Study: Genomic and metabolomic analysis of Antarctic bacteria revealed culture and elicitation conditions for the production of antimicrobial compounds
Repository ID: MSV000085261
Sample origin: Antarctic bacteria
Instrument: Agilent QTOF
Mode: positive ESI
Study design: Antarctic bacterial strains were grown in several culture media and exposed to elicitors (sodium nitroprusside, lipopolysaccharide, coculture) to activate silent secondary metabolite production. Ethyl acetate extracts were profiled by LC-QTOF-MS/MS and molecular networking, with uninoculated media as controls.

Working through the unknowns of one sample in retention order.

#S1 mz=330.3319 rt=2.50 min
abundant [>25%]: 88.0760 [C4H10NO+], 70.0648 [C4H8N+], 57.0702 [C4H9+]. less abundant [5-25%]: 106.0856 [C4H12NO2+], 102.0909 [C5H12NO+], 71.0857 [C5H11+], 71.0692. low abundance [<5%]: 324.3840, 312.3176, 280.1629, 220.8989, 107.0863, 103.0934, 86.0574, 85.1008, 68.0492, 58.0740, 55.0548 [C4H7+].
What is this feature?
Tentatively 2-[hexadecyl(2-hydroxyethyl)amino]ethanol, CCCCCCCCCCCCCCCCN(CCO)CCO or a related isomer (C20H43NO2, [M+H]+).
Structure candidates, most likely first: 0.54 2-[hexadecyl(2-hydroxyethyl)amino]ethanol, CCCCCCCCCCCCCCCCN(CCO)CCO as [M+H]+ | 0.04 eicosanoate, CCCCCCCCCCCCCCCCCCCC(=O)O as [M+NH4]+ | 0.42 none of these

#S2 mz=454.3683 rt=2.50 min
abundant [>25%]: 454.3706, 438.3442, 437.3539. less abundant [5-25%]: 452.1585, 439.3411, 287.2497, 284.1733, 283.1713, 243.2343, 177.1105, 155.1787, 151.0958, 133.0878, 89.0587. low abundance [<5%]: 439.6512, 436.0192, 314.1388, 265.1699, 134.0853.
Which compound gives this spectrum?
Ion formula C23H52NO7+; adduct and structure open. This scan alone may not settle the call.

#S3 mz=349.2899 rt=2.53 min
abundant [>25%]: 57.0699 [C4H9+]. less abundant [5-25%]: 147.0770, 89.0604, 85.1009 [C6H13+], 71.0842 [C5H11+], 58.0780. low abundance [<5%]: 315.7905, 55.0544.
Annotation?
Tentatively 2-[2-[2-(2-undecoxyethoxy)ethoxy]ethoxy]ethanol, CCCCCCCCCCCOCCOCCOCCOCCO or a related isomer (C19H40O5, [M+H]+). Likely class: Organooxygen compounds.
Structure candidates for C19H40O5 [M+H]+, most likely first: 0.55 2-[2-[2-(2-undecoxyethoxy)ethoxy]ethoxy]ethanol, CCCCCCCCCCCOCCOCCOCCOCCO | 0.04 2-[2-[2-[2-(3-methyldecoxy)ethoxy]ethoxy]ethoxy]ethanol, CCCCCCCC(C)CCOCCOCCOCCOCCO | 0.04 2-[2-[2-[2-(4-methyldecoxy)ethoxy]ethoxy]ethoxy]ethanol, CCCCCCC(C)CCCOCCOCCOCCOCCO | 0.03 1-dodecoxy-3-[2-(2-hydroxyethoxy)ethoxy]propan-2-ol, CCCCCCCCCCCCOCC(O)COCCOCCO | 0.34 none of these

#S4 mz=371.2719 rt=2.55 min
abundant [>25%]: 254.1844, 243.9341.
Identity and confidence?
Ion formula C19H40NaO5+; adduct and structure open. This ion alone may not settle the call.

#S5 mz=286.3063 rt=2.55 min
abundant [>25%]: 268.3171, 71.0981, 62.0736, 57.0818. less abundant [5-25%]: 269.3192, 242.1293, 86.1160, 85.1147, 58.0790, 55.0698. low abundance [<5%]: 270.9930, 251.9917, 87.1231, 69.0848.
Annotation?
Tentative composition C18H40NO+. This scan alone may not settle the call.

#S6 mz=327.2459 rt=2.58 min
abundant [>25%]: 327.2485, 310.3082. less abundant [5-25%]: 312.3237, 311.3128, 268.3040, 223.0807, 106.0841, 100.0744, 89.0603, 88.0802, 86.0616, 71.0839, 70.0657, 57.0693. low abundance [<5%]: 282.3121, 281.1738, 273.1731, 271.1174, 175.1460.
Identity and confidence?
Small ions: 89.0603 C4H9O2+, 71.0839 C5H11+, 70.0657 C4H8N+, 57.0693 C4H9+. No confident formula. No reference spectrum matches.

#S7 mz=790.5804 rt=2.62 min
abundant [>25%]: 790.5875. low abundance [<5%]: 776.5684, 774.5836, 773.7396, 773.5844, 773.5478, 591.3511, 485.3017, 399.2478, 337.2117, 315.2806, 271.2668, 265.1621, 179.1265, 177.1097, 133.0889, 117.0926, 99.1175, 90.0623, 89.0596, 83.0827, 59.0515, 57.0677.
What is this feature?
Tentative composition C39H84NO14+. This scan alone may not settle the call.

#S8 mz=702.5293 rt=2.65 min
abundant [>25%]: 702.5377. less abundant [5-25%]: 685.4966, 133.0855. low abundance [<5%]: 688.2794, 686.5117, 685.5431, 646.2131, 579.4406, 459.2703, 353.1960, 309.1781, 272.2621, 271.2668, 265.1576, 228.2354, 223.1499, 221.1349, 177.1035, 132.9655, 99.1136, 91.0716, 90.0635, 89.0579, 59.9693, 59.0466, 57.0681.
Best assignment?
Ion formula C35H76NO12+; adduct and structure open. This scan alone may not settle the call.

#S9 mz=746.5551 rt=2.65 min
abundant [>25%]: 746.5573 [C37H80NO13+ precursor], 89.0586 [C4H9O2+]. less abundant [5-25%]: 731.5246, 730.5336 [C36H76NO13+], 729.5428, 685.5034 [C35H73O12+], 548.3419, 547.3280 [C24H51O13+], 459.1801, 327.2027, 315.2917, 309.1886 [C14H29O7+], 271.2720, 265.1632 [C12H25O6+], 222.1436, 221.1397, 219.1290, 184.0685, 183.2068, 178.1163, 177.1094, 133.0857 [C6H13O3+], 113.1321 [C8H17+], 87.0420, 85.0996 [C6H13+], 71.0826. low abundance [<5%]: 732.0646, 731.5579, 730.5635, 195.0027.
Best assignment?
Likely formula C37H76O13 ([M+NH4]+, ion C37H80NO13+). Likely class: Organooxygen compounds. This scan alone may not settle the call.
Structure candidates for C37H76O13 [M+NH4]+, most likely first: 0.27 CCCCCCCCCCCCCOCCOCCOCCOCCOCCOCCOCCOCCOCCOCCOCCOCCO | 0.05 CC(C)CCCCCCCCCCOCCOCCOCCOCCOCCOCCOCCOCCOCCOCCOCCOCCO | 0.68 none of these

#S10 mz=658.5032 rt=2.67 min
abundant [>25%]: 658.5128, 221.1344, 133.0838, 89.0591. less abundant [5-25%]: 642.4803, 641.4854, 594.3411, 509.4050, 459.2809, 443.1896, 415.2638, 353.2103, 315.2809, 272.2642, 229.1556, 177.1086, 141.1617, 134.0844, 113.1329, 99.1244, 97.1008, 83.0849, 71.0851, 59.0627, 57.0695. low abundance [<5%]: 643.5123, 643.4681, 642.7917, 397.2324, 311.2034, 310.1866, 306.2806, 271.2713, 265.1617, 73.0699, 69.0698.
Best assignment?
Tentative composition C33H72NO11+.

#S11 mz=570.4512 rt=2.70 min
abundant [>25%]: 570.4554 [C29H64NO9+ precursor]. less abundant [5-25%]: 553.4325 [C29H61O9+], 133.0836, 89.0591 [C4H9O2+], 85.1010 [C6H13+]. low abundance [<5%]: 564.9026, 555.4287, 555.0729, 554.4787, 554.4340, 466.9637, 448.1679, 415.2774, 371.2252 [C16H35O9+], 272.2571 [C16H34NO2+], 227.2342 [C15H31O+], 179.1125, 177.1139, 161.1234, 134.0857, 131.0643, 117.0921 [C6H13O2+], 99.1214, 91.0738 [C4H11O2+], 87.0477.
Identity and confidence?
Tentative composition C29H64NO9+. This scan alone may not settle the call.
Structure candidates for C29H60O9 [M+NH4]+, most likely first: 0.19 CCCCCCCCCCCCCOCCOCCOCCOCCOCCOCCOCCOCCO | 0.81 none of these

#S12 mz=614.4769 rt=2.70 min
abundant [>25%]: 614.4756 [C31H68NO10+ precursor], 598.4717, 598.4500 [C30H64NO10+], 597.4744, 597.4481, 555.2528, 444.7049, 415.2497 [C18H39O10+], 403.3016, 383.2547, 219.1781, 177.1097 [C8H17O4+], 161.1122, 135.1006 [C6H15O3+], 133.0861 [C6H13O3+], 89.0587 [C4H9O2+], 71.0857 [C5H11+], 57.0684 [C4H9+]. less abundant [5-25%]: 599.4529, 599.1464, 580.3976, 567.3240, 533.2558, 510.3977 [C26H56NO8+], 416.2491 [C17H38NO10+], 342.1365, 315.2805, 242.2744, 227.2247, 221.1355 [C10H21O5+], 183.2110 [C13H27+], 171.1098, 87.0423 [C4H7O2+], 83.0839 [C6H11+]. low abundance [<5%]: 511.4098, 438.4561.
What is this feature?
Tentative composition C31H68NO10+.

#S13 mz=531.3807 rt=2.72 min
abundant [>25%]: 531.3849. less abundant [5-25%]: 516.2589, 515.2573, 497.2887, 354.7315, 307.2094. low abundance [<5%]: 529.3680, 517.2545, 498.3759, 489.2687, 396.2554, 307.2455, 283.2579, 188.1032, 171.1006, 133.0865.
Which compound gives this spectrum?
Tentative composition C34H52NaO3+. This ion alone may not settle the call.

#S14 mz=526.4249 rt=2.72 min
abundant [>25%]: 509.4044, 327.1976 [C21H27O3+], 283.1724, 177.1109, 133.0839, 113.1297, 89.0582, 71.0840 [C5H11+]. less abundant [5-25%]: 511.3989, 510.3899 [C33H52NO3+], 509.3194, 508.4382, 465.3629, 422.3661, 390.2977 [C24H40NO3+], 371.2273, 359.3214, 328.2183, 316.2951, 315.2859 [C19H39O3+], 284.2841, 271.2571, 239.1430 [C17H19O+], 221.1307 [C17H17+], 183.2131, 99.1122, 95.0831, 85.1009 [C6H13+], 57.0736. low abundance [<5%]: 509.5535, 325.2917, 219.1805, 157.0849 [C8H13O3+], 92.0934.
Annotation?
Tentative composition C34H56NO3+.

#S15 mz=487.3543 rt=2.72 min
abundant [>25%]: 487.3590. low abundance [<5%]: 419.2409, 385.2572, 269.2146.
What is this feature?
Tentative composition C25H52NaO7+. This ion alone may not settle the call.

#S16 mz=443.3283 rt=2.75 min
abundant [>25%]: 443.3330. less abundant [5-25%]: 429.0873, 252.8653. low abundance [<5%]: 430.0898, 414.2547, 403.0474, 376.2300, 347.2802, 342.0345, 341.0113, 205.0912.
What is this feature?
Likely siloxane background ion. This scan alone may not settle the call.
